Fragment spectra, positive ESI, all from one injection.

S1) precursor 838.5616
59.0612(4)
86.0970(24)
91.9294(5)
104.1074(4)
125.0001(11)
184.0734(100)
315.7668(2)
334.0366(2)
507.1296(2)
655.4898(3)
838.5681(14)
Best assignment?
Best ion formula, uncertain: C44H82NNaO10P+. This ion alone may not settle the call. Eluted at 181 s.
Fragment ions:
838.5681 = C44H82NNaO10P+ precursor
86.0970 = C5H12N+

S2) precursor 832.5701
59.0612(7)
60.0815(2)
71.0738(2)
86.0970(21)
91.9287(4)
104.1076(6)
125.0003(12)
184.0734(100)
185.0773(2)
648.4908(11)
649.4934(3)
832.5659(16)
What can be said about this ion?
Ion C44H83NO11P+, likely [M+H]+ of C44H82NO11P; structure open. Likely class: Glycerophospholipids. Eluted at 183 s.
Fragment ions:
832.5659 = C44H83NO11P+ precursor
648.4908 = C39H69O5P+•
125.0003 = C2H6O4P+
104.1076 = C5H14NO+
86.0970 = C5H12N+
Chance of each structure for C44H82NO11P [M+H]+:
p-isopgf2-pc, CCCCCCCCCCCCCCCC(=O)OCC(COP(=O)([O-])OCC[N+](C)(C)C)OC(=O)CCCC=CCC1C(O)CC(O)C1C=CC(O)CCCCC, p=7%
CCCCCCCCCCCCCCCC(=O)OC(COC(=O)CCCCCCC1C(O)CC(=O)C1C=CC(O)CCCCC)COP(=O)([O-])OCC[N+](C)(C)C, p=3%
not listed, p=90%

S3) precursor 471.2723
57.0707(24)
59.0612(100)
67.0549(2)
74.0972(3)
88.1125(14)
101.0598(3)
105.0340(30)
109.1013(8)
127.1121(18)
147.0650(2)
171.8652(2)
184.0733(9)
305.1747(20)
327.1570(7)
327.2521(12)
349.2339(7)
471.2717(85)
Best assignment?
Ion C26H40NaO6+, likely [M+Na]+ of C26H40O6; structure open. Eluted at 180 s.

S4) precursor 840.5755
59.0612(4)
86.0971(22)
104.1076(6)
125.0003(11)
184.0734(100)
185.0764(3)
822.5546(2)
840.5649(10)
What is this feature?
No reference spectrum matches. No confident formula. Low-mass fragments fit 104.1076 C5H14NO+, 86.0971 C5H12N+. Eluted at 175 s.

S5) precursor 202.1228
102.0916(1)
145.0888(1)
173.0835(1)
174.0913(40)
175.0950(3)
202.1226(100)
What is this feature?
[M+H]+ of C13H15NO; best candidate, uncertain: 6-ethoxy-2,4-dimethylquinoline, CCOc1ccc2nc(C)cc(C)c2c1. Eluted at 178 s.
Fragment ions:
202.1226 = C13H16NO+ precursor
174.0913 = C11H12NO+
Chance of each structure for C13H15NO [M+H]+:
6-ethoxy-2,4-dimethylquinoline, CCOc1ccc2nc(C)cc(C)c2c1, p=66%
not listed, p=34%

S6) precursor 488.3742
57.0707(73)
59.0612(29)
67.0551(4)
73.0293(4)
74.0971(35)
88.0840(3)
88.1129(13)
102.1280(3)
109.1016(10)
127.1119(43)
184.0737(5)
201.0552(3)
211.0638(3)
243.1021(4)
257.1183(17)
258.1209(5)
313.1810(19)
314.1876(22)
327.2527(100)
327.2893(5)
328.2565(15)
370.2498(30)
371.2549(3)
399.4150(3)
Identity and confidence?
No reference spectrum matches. Formula candidates: C30H50NO4+ (score 0.36, explains 79%). Low-mass fragments fit 109.1016 C8H13+, 88.1129 C5H14N+, 74.0971 C4H12N+, 59.0612 C2H7N2+, 57.0707 C4H9+. Eluted at 179 s.

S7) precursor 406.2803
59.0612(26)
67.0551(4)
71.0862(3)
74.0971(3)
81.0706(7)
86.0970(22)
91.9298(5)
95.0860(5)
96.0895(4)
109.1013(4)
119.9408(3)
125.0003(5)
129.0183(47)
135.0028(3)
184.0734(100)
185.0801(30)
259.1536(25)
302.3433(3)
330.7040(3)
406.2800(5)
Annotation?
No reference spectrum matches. No confident formula. Low-mass fragments fit 86.0970 C5H12N+, 81.0706 C6H9+, 59.0612 C2H7N2+. Eluted at 182 s.

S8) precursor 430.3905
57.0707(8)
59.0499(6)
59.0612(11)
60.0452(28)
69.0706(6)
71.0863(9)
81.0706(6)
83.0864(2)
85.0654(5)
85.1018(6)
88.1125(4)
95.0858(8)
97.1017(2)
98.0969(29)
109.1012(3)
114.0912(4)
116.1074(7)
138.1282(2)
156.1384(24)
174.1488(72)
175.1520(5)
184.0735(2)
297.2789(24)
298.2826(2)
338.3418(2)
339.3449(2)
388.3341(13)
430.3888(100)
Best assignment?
Ion C25H52NO4+, likely [M+H]+ of C25H51NO4; structure open. Likely class: Fatty Acyls. This scan alone may not settle the call. Eluted at 182 s.
Fragment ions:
430.3888 = C25H52NO4+ precursor
297.2789 = C19H37O2+
174.1488 = C9H20NO2+
156.1384 = C9H18NO+
116.1074 = C6H14NO+
114.0912 = C6H12NO+
109.1012 = C8H13+
98.0969 = C6H12N+
95.0858 = C7H11+
88.1125 = C5H14N+
85.1018 = C6H13+
85.0654 = C5H9O+
81.0706 = C6H9+
71.0863 = C5H11+
69.0706 = C5H9+
60.0452 = C2H6NO+
59.0499 = C3H7O+
57.0707 = C4H9+
Chance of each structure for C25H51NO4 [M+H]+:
CCCCCCCCCCCCCCCC(=O)OC(C)CN(CC(C)O)CC(C)O (in silico), p=16%
not listed, p=84%

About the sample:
Species: Homo sapiens
Material: plasma
Extract: chloroform/methanol (2:1)
Title: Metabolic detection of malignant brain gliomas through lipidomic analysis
